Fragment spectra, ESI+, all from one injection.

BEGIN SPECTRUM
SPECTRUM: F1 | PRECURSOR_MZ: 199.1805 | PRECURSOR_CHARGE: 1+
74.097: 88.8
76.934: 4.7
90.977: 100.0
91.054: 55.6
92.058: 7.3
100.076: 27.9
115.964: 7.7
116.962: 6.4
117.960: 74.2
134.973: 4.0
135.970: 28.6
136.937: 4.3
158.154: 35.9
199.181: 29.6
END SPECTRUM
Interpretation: Fragments: 158.154 C9H20NO+, 100.076 C5H10NO+, 91.054 C7H7+, 74.097 C4H12N+. Best ion formula, uncertain: C11H23N2O+. Likely class: Organic carbonic acids and derivatives. Estimated probability 0.61. It comes off at 7.7 min.

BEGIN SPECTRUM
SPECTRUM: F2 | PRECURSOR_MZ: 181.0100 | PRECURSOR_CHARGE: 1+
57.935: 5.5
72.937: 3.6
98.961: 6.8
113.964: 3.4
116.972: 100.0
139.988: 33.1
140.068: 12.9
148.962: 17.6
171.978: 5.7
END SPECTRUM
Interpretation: Reads as inorganic or metal-containing ion. Estimated probability 0.80. It comes off at 8.2 min.

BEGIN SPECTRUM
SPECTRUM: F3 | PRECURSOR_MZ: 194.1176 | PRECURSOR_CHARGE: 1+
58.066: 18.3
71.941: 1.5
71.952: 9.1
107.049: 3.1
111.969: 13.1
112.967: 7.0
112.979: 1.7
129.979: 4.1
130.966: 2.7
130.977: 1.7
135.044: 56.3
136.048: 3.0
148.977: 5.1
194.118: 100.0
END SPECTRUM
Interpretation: Neutral losses: C3H9N to 135.044. Ion C11H16NO2+, likely [M]+ of C11H16NO2; structure open. Estimated probability 0.75. It comes off at 7.5 min.
Candidates for C11H16NO2 [M]+, with the chance of each: (4-carboxyphenyl)methyl-trimethylazanium, C[N+](C)(C)Cc1ccc(C(=O)O)cc1, p=0.53 | none of these, p=0.47

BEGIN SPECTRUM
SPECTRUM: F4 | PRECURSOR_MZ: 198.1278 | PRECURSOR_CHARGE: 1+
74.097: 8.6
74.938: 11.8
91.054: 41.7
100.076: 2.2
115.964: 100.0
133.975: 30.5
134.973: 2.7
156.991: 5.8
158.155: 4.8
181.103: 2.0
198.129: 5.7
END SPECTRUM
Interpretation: The ion is C14H16N+. Some main peaks are unassigned, so the spectrum may be mixed. It comes off at 7.5 min.

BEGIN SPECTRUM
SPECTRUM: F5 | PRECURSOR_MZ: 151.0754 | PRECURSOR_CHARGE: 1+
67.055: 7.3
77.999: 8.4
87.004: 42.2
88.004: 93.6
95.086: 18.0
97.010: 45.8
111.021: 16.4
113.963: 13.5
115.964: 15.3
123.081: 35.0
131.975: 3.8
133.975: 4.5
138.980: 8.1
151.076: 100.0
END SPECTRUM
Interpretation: Neutral losses: CO to 123.081. Best ion formula, uncertain: C9H11O2+. The call may need more than this one scan. Some main peaks are unassigned, so the spectrum may be mixed. It comes off at 8.2 min.

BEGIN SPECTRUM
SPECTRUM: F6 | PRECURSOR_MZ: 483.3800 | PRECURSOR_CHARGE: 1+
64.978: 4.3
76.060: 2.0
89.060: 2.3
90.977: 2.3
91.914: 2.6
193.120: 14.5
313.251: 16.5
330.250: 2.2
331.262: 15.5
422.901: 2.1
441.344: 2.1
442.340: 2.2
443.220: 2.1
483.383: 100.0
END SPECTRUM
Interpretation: Best ion formula, uncertain: C30H52NaO3+. This scan alone may not settle the call. Estimated probability 0.69. It comes off at 7.4 min.

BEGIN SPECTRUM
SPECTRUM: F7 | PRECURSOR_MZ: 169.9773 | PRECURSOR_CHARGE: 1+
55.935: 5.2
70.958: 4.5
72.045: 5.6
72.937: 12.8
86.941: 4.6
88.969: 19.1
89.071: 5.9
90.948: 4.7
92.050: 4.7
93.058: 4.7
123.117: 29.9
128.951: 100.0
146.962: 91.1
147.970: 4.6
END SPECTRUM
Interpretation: Reads as inorganic or metal-containing ion. Estimated probability 0.80. It comes off at 8.0 min.

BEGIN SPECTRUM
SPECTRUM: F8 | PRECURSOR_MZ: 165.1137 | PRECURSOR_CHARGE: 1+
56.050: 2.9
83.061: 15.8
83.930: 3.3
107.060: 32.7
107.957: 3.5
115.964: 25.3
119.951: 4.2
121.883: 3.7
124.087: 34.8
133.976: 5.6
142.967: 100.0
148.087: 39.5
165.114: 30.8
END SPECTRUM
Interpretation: Neutral losses: NH3 to 148.087. Best ion formula, uncertain: C8H13N4+. It comes off at 8.1 min.

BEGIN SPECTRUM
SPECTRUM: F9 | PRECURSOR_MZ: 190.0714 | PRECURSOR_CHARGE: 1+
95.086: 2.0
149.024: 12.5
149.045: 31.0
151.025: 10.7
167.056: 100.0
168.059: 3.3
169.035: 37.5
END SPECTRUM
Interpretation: Reads as siloxane background ion. Estimated probability 0.95. It comes off at 7.6 min.

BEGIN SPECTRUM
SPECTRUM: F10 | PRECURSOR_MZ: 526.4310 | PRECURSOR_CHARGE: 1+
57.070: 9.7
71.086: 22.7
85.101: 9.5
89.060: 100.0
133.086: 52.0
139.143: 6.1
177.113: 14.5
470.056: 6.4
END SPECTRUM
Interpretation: Peaks explained: 71.086 C5H11+, 57.070 C4H9+. [M+NH4]+ of C27H56O8; a weak lead is CCCCCCCCCCCCCOCCOCCOCCOCCOCCOCCOCCO or something close to it. Likely class: Organooxygen compounds. Estimated probability 0.70. It comes off at 7.4 min.
Candidates for C27H56O8 [M+NH4]+, with the chance of each: CCCCCCCCCCCCCOCCOCCOCCOCCOCCOCCOCCO, p=0.70 | CC(C)CCCCCCCCCCOCCOCCOCCOCCOCCOCCOCCO, p=0.04 | none of these, p=0.26

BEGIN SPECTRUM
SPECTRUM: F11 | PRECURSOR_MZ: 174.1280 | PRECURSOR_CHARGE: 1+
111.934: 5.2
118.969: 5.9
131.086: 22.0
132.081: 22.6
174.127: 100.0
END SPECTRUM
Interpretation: Neutral losses: C3H6 to 132.081. Fragment formulas: 132.081 C9H10N+, 131.086 C10H11+. Ion C12H16N+, likely [M+H]+ of C12H15N; structure open. Estimated probability 0.87. It comes off at 8.2 min.
Candidates, with the chance of each: MPTP, CN1CC=C(c2ccccc2)CC1 as [M+H]+, p=0.33 | N-[(E)-2-(2-methylphenyl)prop-1-enyl]ethanimine, CC=NC=C(C)c1ccccc1C as [M+H]+, p=0.04 | 2,5-dimethyl-3-phenylpyrrolidin-3-ol, CC1CC(O)(c2ccccc2)C(C)N1 as [M+H-H2O]+, p=0.03 | none of these, p=0.60

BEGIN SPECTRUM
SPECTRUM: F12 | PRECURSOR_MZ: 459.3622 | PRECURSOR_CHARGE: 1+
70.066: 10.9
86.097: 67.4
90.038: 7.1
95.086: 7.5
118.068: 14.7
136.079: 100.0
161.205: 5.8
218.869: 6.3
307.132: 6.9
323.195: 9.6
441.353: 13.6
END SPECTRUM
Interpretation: Neutral losses: H2O to 441.353. Fragments with one fitting formula: 95.086 C7H11+, 86.097 C5H12N+, 70.066 C4H8N+. Possible markers: 86.097 (leucine or isoleucine immonium). Ranked ion formulas (unconfirmed): C25H51N2O3S+, score 0.21. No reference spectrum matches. It comes off at 7.5 min.

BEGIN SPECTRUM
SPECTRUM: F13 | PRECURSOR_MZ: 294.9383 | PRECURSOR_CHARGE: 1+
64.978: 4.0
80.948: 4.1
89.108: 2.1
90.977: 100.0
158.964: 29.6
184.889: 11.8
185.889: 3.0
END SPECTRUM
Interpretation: Reads as inorganic or metal-containing ion. Estimated probability 0.80. It comes off at 7.9 min.

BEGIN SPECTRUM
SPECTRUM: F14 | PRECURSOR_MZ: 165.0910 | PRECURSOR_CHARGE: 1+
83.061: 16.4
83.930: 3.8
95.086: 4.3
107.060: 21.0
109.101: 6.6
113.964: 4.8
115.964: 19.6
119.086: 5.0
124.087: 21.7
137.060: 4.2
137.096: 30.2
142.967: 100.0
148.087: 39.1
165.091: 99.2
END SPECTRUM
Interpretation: Neutral losses: CO to 137.096. Ion C10H13O2+, likely [M+H]+ of C10H12O2; structure open. It comes off at 7.7 min.

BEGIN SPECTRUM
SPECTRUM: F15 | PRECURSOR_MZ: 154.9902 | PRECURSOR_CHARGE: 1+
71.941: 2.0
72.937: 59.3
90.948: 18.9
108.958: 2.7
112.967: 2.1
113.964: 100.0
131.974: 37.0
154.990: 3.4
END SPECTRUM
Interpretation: Reads as inorganic or metal-containing ion. Estimated probability 0.80. It comes off at 7.8 min.

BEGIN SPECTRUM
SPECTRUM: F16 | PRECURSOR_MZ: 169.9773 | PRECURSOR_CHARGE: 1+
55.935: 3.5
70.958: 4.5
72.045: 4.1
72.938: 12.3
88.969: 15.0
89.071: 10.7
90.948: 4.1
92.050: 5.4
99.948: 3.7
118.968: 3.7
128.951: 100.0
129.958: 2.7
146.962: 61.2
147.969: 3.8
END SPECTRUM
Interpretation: Reads as inorganic or metal-containing ion. Estimated probability 0.80. It comes off at 7.4 min.

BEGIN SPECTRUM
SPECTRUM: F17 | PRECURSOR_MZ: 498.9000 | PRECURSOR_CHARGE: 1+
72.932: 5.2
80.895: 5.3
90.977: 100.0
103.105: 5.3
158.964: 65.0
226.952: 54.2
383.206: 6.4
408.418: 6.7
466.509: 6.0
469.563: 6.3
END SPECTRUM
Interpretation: Likely salt cluster ion: C7H3O10F6Na6+. Estimated probability 0.96. It comes off at 8.2 min.

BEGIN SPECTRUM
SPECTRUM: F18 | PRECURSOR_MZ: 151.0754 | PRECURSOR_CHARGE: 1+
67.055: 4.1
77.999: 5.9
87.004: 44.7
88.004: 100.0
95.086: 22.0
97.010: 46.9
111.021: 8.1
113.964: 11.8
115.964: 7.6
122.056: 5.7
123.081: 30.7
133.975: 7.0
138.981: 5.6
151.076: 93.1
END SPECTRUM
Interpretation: Neutral losses: CO to 123.081. The ion is C9H11O2+. This scan alone may not settle the call. Some main peaks are unassigned, so the spectrum may be mixed. It comes off at 7.6 min.

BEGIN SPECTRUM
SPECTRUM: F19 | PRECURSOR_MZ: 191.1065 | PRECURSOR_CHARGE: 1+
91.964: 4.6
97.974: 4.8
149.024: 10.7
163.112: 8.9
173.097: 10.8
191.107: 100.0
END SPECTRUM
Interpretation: Neutral losses: H2O to 173.097, CO to 163.112. Ion C12H15O2+, likely [M+H]+ of C12H14O2; structure open. It comes off at 8.2 min.

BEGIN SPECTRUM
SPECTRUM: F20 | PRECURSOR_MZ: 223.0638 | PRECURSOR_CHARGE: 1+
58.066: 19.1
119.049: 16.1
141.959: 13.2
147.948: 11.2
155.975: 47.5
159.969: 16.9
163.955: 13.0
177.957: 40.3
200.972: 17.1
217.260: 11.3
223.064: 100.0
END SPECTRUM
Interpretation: Reads as inorganic or metal-containing ion. Estimated probability 0.80. It comes off at 7.6 min.

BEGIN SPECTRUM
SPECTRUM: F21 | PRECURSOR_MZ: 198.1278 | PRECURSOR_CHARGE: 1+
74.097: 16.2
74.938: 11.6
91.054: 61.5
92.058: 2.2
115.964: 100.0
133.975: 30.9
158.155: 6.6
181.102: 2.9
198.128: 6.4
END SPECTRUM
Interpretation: The ion is C14H16N+. Some main peaks are unassigned, so the spectrum may be mixed. It comes off at 8.0 min.

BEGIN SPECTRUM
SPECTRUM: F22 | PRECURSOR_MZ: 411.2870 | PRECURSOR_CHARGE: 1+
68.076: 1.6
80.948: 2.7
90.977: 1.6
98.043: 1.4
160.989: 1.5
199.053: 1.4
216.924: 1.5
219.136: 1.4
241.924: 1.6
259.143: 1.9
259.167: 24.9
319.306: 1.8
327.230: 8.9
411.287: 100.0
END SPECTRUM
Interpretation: Best ion formula, uncertain: C25H40NaO3+. This scan alone may not settle the call. Estimated probability 0.79. It comes off at 7.4 min.

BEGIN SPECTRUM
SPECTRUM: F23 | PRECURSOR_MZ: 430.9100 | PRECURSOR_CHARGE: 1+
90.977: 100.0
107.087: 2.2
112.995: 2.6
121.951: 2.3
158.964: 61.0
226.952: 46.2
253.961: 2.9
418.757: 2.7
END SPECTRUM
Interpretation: Reads as inorganic or metal-containing ion. Estimated probability 0.80. It comes off at 8.0 min.

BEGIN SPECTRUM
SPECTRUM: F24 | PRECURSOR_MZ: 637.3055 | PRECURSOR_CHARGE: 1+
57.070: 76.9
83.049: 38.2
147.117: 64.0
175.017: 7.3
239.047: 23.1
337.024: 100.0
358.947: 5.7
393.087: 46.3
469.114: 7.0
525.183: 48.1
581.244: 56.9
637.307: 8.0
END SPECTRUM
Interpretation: Neutral losses: C4H8 to 581.244. Assigned ions: 337.024 C11H15O8P2+, 57.070 C4H9+. Tentatively CC(C)(C)c1ccc(OP2(=O)OCC3(CO2)COP(=O)(Oc2ccc(C(C)(C)C)cc2C(C)(C)C)OC3)c(C(C)(C)C)c1 (C33H50O8P2, [M+H]+). Estimated probability 0.65. It comes off at 8.1 min.
Candidates for C33H50O8P2 [M+H]+, with the chance of each: CC(C)(C)c1ccc(OP2(=O)OCC3(CO2)COP(=O)(Oc2ccc(C(C)(C)C)cc2C(C)(C)C)OC3)c(C(C)(C)C)c1, p=0.65 | none of these, p=0.35

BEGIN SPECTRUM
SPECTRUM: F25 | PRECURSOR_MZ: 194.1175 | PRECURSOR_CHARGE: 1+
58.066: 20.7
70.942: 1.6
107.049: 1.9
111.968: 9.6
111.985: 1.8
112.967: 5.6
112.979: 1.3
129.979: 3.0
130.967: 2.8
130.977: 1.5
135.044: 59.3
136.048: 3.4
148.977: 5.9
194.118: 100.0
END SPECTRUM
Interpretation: Neutral losses: C3H9N to 135.044. Ion C11H16NO2+, likely [M]+ of C11H16NO2; structure open. Estimated probability 0.74. It comes off at 8.0 min.
Candidates for C11H16NO2 [M]+, with the chance of each: (4-carboxyphenyl)methyl-trimethylazanium, C[N+](C)(C)Cc1ccc(C(=O)O)cc1, p=0.53 | none of these, p=0.47

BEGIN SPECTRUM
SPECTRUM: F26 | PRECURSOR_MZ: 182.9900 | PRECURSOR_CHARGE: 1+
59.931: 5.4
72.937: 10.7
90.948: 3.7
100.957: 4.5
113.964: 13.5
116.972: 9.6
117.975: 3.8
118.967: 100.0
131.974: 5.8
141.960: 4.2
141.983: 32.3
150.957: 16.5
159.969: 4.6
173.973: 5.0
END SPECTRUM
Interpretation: Reads as inorganic or metal-containing ion. Estimated probability 0.80. It comes off at 7.8 min.

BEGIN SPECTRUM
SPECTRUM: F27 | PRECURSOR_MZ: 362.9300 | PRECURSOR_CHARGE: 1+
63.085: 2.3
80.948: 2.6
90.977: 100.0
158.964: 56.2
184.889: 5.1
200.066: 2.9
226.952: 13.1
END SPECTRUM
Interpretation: Likely salt cluster ion: C2H9O10SNa6+. Estimated probability 0.97. It comes off at 8.2 min.

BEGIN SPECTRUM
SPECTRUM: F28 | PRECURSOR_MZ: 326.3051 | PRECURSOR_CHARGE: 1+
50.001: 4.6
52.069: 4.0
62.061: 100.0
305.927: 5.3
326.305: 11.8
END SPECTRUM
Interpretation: Likely the lipid NAE 18:1 (C20H39NO2, [M+H]+). Estimated probability 0.84. It comes off at 7.4 min.

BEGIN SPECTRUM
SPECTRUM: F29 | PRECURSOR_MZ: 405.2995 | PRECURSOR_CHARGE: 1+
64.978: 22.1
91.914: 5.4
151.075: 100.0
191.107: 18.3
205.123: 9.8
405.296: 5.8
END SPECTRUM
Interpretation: [M+H]+ of C25H40O4; a weak lead is 11'-Carboxy-gamma-chromanol, Cc1c(O)cc2c(c1C)OC(C)(CCCC(C)CCCC(C)CCC(=O)O)CC2 or something close to it. Estimated probability 0.70. It comes off at 7.4 min.
Candidates for C25H40O4 [M+H]+, with the chance of each: 11'-Carboxy-gamma-chromanol, Cc1c(O)cc2c(c1C)OC(C)(CCCC(C)CCCC(C)CCC(=O)O)CC2, p=0.70 | none of these, p=0.30

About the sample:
Organism or sample type: Rattus norvegicus
Instrument: Q Exactive
Preparation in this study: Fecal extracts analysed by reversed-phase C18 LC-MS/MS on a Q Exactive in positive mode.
Material: feces
Setting: normal light-dark cycle
Treatment: prebiotic diet
Study: ONR Primary - Rat - fecal
